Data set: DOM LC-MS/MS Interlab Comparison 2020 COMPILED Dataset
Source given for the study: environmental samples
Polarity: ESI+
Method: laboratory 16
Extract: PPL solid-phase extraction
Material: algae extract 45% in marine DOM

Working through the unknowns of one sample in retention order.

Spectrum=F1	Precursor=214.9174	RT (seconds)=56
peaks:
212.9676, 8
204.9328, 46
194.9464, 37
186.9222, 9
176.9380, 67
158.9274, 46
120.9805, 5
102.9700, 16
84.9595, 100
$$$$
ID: Likely inorganic or metal-containing ion. Confidence 0.80.

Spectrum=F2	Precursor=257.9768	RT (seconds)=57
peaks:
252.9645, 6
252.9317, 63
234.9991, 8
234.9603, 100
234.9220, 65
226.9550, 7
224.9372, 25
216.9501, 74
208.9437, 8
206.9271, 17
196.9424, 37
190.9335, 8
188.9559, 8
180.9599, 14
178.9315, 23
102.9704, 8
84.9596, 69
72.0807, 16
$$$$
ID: Likely inorganic or metal-containing ion. Confidence 0.80.

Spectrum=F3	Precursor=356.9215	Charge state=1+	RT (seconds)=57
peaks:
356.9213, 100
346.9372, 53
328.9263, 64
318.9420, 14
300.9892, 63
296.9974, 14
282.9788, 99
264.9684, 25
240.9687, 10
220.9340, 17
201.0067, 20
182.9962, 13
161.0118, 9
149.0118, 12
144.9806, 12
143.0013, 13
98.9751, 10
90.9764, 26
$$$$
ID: Likely inorganic or metal-containing ion. Confidence 0.80.

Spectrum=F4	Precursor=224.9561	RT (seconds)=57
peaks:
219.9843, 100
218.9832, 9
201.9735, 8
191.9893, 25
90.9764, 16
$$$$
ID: Likely inorganic or metal-containing ion. Confidence 0.80.

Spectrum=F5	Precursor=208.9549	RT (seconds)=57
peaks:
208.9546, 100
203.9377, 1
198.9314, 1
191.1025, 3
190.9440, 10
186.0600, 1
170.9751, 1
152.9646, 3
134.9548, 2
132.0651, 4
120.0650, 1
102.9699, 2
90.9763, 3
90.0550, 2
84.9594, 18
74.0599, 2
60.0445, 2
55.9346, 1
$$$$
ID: Likely inorganic or metal-containing ion. Confidence 0.80.

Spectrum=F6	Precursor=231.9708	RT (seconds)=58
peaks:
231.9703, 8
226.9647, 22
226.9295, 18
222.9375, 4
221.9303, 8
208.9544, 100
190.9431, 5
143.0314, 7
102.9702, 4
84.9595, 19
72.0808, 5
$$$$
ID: Likely inorganic or metal-containing ion. Confidence 0.80.

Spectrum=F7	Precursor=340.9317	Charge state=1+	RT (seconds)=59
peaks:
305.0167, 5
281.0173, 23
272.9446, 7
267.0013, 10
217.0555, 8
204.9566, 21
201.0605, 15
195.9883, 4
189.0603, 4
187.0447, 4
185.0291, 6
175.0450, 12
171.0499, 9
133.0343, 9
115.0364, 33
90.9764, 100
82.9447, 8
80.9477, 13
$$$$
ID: Likely inorganic or metal-containing ion. A better scan would help confirm this. Confidence 0.76.

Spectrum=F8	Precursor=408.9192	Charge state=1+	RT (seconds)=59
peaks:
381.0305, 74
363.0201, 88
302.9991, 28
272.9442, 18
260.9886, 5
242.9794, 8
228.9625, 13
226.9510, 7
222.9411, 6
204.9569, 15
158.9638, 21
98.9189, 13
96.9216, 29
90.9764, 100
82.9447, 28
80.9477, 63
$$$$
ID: Likely inorganic or metal-containing ion. Confidence 0.65.

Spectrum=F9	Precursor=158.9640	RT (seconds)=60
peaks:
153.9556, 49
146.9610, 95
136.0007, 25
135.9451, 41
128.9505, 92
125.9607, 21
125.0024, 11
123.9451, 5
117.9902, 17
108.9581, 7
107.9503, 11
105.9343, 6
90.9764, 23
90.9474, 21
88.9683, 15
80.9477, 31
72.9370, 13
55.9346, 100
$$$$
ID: Likely inorganic or metal-containing ion. Confidence 0.80.

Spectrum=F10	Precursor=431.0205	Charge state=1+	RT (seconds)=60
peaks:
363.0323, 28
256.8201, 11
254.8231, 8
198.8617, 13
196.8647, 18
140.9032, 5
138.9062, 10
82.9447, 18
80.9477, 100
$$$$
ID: Likely inorganic or metal-containing ion. Confidence 0.80.

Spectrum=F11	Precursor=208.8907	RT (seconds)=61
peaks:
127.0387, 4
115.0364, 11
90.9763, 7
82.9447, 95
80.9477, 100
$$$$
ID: Likely inorganic or metal-containing ion. Confidence 0.80.

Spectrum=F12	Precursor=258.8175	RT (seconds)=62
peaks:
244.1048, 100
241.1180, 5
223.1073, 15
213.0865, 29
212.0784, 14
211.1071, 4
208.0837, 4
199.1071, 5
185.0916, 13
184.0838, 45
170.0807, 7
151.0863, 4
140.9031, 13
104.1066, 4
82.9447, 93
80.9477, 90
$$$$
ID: Likely inorganic or metal-containing ion. A better scan would help confirm this. Confidence 0.78.

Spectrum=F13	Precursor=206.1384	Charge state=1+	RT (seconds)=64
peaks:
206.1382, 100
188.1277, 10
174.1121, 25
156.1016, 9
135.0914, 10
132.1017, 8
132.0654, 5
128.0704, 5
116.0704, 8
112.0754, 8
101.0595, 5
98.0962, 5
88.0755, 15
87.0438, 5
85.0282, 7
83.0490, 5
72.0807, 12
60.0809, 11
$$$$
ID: Composition C9H20NO4+; not identified further. A better scan would help confirm this. Confidence 0.98.
Annotated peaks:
- 206.1382 precursor
- 188.1277 C9H18NO3+ loss of H2O
- 174.1121 C8H16NO3+ loss of CH4O
- 156.1016 C8H14NO2+ loss of CH6O2
- 132.1017 C6H14NO2+ loss of C3H6O2
- 132.0654 C5H10NO3+ loss of C4H10O
- 128.0704 C6H10NO2+ loss of C3H10O2
- 116.0704 C5H10NO2+ loss of C4H10O2
- 112.0754 C6H10NO+ loss of C3H10O3
- 101.0595 C5H9O2+
- 98.0962 C6H12N+
- 88.0755 C4H10NO+
- 87.0438 C4H7O2+
- 85.0282 C4H5O2+
- 83.0490 C5H7O+
- 72.0807 C4H10N+
- 60.0809 C3H10N+

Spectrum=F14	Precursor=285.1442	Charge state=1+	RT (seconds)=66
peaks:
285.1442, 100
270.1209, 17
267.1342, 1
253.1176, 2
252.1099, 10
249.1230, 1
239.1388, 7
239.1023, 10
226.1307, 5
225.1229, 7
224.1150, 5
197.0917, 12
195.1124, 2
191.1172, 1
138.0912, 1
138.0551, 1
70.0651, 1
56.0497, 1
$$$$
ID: [M+H]+ of C13H20N2O5, probably Palythene, CC=CNC1=C(OC)C(=NCC(=O)O)CC(O)(CO)C1. Confidence 0.76.
Ranked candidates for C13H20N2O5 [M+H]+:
- Palythene, CC=CNC1=C(OC)C(=NCC(=O)O)CC(O)(CO)C1 (0.76)
- something else (0.24)
Annotated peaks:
- 285.1442 precursor
- 270.1209 C12H18N2O5+•
- 267.1342 C13H19N2O4+ loss of H2O
- 253.1176 C12H17N2O4+ loss of CH4O
- 252.1099 C12H16N2O4+•
- 249.1230 C13H17N2O3+ loss of 2 H2O
- 239.1388 C12H19N2O3+ loss of CH2O2
- 239.1023 C11H15N2O4+ loss of C2H6O
- 226.1307 C11H18N2O3+•
- 225.1229 C11H17N2O3+ loss of C2H4O2
- 224.1150 C11H16N2O3+•
- 197.0917 C9H13N2O3+ loss of C4H8O2
- 195.1124 C10H15N2O2+ loss of C3H6O3
- 191.1172 C11H15N2O+ loss of C2H6O4
- 138.0912 C8H12NO+
- 138.0551 C7H8NO2+
- 70.0651 C4H8N+
- 56.0497 C3H6N+

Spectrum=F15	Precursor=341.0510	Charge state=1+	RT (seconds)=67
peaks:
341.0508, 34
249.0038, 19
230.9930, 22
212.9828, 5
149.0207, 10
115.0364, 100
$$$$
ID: [M+Na]+ of C9H18O10S; a weak lead is O=S(=O)(O)CC1OC(OCC(O)CO)C(O)C(O)C1O or something close to it. Class: Glycerolipids. Confidence 0.61.
Ranked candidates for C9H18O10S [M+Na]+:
- O=S(=O)(O)CC1OC(OCC(O)CO)C(O)C(O)C1O (0.61)
- O=S(=O)(O)CC1OC(OC(CO)CO)C(O)C(O)C1O (0.13)
- something else (0.26)
Annotated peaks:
- 341.0508 precursor
- 249.0038 C6H10NaO7S+ loss of C3H8O3
- 115.0364 C3H8NaO3+
